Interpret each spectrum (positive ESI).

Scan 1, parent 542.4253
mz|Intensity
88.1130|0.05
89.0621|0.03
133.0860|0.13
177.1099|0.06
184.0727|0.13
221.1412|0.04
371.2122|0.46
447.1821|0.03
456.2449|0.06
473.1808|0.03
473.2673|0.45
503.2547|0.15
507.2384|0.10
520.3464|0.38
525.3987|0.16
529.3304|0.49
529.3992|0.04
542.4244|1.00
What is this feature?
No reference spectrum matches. No formula scored well. Losses from the precursor: NH3 to 525.3987. Low-mass fragments fit 133.0860 C6H13O3+. Possible markers: 133.0860 (polyethylene glycol unit). tR 78 s.

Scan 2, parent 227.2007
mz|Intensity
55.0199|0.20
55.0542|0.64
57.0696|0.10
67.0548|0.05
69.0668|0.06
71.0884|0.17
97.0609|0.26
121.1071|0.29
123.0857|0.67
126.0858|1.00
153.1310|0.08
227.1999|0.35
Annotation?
Likely formula C14H26O2 ([M+H]+, ion C14H27O2+). Some main peaks are unassigned, so the spectrum may be mixed. tR 82 s.

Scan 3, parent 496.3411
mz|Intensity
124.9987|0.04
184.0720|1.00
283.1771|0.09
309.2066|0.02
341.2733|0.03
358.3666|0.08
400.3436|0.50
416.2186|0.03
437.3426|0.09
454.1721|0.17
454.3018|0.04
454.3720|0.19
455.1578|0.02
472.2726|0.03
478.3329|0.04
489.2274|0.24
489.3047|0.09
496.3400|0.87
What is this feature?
Ion formula C24H51NO7P+; adduct and structure open. Class: Glycerophospholipids. This scan alone may not settle the call. Confidence 0.92. tR 83 s.
Fragment ions: 124.9987: C2H6O4P+; 184.0720: C9H12O4+•; 358.3666: C22H48NO2+; 400.3436: C23H46NO4+ (loss of CH5O3P); 496.3400: C24H51NO7P+ precursor

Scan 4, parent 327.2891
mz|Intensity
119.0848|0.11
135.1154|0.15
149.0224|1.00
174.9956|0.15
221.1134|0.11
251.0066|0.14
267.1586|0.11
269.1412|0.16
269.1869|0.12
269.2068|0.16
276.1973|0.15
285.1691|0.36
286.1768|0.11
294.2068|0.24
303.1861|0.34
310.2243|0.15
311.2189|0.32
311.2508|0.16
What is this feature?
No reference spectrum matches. No formula scored well. Low-mass fragments fit 119.0848 C9H11+. tR 87 s.

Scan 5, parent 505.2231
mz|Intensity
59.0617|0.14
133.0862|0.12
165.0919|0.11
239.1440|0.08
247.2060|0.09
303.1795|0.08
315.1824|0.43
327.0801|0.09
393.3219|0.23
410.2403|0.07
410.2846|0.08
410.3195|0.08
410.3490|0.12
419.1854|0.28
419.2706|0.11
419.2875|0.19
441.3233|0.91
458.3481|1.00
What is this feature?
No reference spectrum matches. No formula scored well. Low-mass fragments fit 133.0862 C6H13O3+. tR 88 s.

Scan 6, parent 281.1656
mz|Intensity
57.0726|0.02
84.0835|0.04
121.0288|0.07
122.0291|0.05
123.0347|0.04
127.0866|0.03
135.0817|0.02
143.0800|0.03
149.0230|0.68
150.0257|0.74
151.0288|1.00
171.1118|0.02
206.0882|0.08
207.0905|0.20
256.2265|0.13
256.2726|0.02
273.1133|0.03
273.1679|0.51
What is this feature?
Ion formula probably C16H23O4+. What was isolated is the M+2 isotope of that ion. tR 92 s.

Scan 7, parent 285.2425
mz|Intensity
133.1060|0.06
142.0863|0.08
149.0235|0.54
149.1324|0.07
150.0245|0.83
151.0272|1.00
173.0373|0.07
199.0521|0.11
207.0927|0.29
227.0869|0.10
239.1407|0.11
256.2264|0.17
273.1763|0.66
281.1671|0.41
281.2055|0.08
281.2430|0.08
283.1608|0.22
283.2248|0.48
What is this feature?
Ion formula probably C17H33O3+. May be an in-source fragment. Some main peaks are unassigned, so the spectrum may be mixed. tR 92 s.

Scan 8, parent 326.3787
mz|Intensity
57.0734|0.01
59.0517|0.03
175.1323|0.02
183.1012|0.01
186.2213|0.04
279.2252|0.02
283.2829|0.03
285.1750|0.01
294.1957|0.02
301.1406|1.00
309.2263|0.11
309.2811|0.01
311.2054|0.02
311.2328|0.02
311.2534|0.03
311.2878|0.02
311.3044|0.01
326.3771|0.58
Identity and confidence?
Ion formula probably C22H48N+. Some main peaks are unassigned, so the spectrum may be mixed. tR 102 s.

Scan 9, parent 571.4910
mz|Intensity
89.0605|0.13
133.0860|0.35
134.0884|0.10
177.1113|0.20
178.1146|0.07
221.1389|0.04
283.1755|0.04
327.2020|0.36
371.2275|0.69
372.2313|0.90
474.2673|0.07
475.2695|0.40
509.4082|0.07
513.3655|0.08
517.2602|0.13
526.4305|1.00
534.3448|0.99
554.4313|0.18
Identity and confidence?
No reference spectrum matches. No formula scored well. Losses from the precursor: C2H7N to 526.4305. Low-mass fragments fit 133.0860 C6H13O3+, 89.0605 C4H9O2+. Possible markers: 133.0860 (polyethylene glycol unit). tR 113 s.

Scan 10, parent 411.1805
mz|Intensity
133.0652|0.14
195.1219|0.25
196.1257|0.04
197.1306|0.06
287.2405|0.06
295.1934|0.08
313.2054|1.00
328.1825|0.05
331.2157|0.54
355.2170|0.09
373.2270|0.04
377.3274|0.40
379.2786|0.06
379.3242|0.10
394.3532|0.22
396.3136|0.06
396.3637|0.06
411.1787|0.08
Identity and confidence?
Ion formula probably C22H28NaO6+. This scan alone may not settle the call. Some main peaks are unassigned, so the spectrum may be mixed. tR 131 s.

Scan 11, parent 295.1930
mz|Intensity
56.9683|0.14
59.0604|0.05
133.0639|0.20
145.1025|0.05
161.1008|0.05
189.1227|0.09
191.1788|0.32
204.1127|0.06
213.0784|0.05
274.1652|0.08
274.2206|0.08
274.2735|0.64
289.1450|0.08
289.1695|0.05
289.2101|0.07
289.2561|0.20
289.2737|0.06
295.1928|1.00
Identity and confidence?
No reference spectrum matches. No formula scored well. Low-mass fragments fit 59.0604 C2H7N2+. tR 136 s.

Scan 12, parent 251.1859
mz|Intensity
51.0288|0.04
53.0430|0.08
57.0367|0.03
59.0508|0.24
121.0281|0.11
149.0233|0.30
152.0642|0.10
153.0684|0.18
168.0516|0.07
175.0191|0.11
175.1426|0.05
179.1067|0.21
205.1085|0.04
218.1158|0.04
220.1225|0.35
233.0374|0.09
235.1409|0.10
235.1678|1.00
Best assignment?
Ion formula probably C12H27O5+. The call may need more than this one scan. Some main peaks are unassigned, so the spectrum may be mixed. tR 149 s.

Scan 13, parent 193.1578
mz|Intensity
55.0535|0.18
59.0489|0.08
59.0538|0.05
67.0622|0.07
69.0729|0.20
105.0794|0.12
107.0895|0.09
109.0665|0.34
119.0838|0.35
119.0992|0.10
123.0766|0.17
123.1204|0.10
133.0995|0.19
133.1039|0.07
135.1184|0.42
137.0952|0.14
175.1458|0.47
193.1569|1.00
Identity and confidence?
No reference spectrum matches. No formula scored well. Losses from the precursor: H2O to 175.1458, C4H8 to 137.0952. Low-mass fragments fit 59.0489 C3H7O+, 55.0535 C4H7+. tR 159 s.

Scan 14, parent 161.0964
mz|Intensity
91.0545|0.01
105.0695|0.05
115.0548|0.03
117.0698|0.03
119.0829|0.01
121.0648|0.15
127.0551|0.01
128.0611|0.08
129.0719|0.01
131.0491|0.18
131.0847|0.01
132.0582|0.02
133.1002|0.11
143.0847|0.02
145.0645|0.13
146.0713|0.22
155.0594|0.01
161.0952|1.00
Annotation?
Ion formula C11H13O+; adduct and structure open. Confidence 1.00. tR 161 s.
Fragment ions: 91.0545: C7H7+ (loss of C4H6O); 105.0695: C8H9+ (loss of C3H4O); 115.0548: C9H7+ (loss of C2H6O); 117.0698: C9H9+ (loss of C2H4O); 121.0648: C8H9O+ (loss of C3H4); 128.0611: C10H8+•; 131.0491: C9H7O+ (loss of C2H6); 131.0847: C10H11+ (loss of CH2O); 133.1002: C10H13+ (loss of CO); 143.0847: C11H11+ (loss of H2O); 145.0645: C10H9O+ (loss of CH4); 161.0952: C11H13O+ precursor

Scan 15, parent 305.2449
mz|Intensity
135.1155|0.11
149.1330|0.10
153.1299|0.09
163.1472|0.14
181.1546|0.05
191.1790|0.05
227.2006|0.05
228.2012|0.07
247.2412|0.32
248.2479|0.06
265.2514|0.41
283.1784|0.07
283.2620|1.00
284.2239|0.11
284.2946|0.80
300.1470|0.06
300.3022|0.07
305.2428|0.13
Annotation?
Ion formula C18H34NaO2+; adduct and structure open. This ion alone may not settle the call. Some main peaks are unassigned, so the spectrum may be mixed. tR 182 s.

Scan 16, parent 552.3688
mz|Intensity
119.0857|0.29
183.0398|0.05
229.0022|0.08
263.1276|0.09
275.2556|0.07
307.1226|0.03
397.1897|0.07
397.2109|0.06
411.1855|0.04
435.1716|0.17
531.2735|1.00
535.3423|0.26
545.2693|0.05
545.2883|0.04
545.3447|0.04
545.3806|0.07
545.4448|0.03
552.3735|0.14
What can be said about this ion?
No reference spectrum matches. No formula scored well. Losses from the precursor: NH3 to 535.3423. Low-mass fragments fit 119.0857 C9H11+. tR 183 s.

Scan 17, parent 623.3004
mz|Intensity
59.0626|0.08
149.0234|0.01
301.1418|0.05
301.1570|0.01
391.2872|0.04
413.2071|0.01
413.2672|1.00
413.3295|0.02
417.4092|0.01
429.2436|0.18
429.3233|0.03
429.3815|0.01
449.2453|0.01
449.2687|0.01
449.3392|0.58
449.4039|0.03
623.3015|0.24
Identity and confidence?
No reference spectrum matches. Tentative formulas, best first: C31H47N2O9S+, score 0.09. tR 207 s.

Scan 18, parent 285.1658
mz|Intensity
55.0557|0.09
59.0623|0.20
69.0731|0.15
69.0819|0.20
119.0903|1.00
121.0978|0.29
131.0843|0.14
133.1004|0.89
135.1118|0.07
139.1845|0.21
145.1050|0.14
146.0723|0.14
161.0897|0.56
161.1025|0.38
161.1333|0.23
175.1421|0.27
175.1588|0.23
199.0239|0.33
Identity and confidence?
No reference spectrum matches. No formula scored well. Low-mass fragments fit 135.1118 C5H15N2O2+, 133.1004 C10H13+. tR 207 s.

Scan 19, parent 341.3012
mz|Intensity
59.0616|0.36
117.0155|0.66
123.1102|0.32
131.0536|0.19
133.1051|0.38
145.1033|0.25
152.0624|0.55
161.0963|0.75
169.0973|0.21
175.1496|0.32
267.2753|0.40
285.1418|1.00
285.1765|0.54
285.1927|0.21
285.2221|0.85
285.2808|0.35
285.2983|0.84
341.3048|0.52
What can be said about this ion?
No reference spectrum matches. No formula scored well. tR 207 s.

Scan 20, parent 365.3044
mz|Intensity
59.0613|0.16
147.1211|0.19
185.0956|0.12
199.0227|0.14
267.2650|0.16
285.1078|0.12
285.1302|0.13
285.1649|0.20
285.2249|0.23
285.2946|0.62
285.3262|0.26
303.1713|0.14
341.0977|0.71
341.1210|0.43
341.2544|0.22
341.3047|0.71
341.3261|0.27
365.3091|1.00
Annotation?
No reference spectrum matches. No formula scored well. tR 208 s.

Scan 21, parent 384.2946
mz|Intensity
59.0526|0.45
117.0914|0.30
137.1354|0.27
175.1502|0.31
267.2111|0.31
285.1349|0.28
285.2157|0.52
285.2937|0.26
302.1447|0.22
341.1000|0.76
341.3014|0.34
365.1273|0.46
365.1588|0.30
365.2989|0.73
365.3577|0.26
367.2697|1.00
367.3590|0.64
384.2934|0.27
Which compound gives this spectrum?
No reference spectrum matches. No formula scored well. Low-mass fragments fit 117.0914 C6H13O2+. tR 208 s.

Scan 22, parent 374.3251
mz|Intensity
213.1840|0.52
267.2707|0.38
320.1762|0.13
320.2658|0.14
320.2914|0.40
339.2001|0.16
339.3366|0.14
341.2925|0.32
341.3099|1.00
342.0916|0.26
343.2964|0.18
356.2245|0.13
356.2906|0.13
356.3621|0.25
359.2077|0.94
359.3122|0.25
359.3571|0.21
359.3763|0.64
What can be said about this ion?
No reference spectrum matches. No formula scored well. Losses from the precursor: 3 H2O to 320.2914. tR 218 s.

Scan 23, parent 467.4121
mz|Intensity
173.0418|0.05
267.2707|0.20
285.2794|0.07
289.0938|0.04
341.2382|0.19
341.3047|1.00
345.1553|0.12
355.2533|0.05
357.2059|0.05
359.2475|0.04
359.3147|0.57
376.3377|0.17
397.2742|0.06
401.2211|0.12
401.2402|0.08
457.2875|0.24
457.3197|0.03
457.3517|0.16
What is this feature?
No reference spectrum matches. Tentative formulas, best first: C29H55O4+, score 0.10. tR 221 s.

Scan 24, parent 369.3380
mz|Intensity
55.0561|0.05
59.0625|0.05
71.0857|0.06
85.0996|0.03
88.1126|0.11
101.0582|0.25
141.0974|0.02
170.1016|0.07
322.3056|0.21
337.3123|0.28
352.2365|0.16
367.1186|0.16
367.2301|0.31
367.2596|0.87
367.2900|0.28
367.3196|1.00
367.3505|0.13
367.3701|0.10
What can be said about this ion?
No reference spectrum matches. No formula scored well. Low-mass fragments fit 88.1126 C5H14N+, 71.0857 C5H11+. tR 259 s.

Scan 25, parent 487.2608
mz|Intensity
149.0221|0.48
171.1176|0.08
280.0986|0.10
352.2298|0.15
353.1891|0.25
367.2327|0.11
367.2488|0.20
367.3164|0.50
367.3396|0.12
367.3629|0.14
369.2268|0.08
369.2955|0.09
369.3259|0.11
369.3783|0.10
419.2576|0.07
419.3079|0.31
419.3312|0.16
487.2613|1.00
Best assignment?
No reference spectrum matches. No formula scored well. tR 259 s.

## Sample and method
Organism: Mus musculus
Sample: method: QTOF positive mode; sex: female; genotype: ABCA1/ABCG1 double knockout, RPE specific (Tyrosinase Cre); time: 1 year old; material: retinal tissue
Dataset: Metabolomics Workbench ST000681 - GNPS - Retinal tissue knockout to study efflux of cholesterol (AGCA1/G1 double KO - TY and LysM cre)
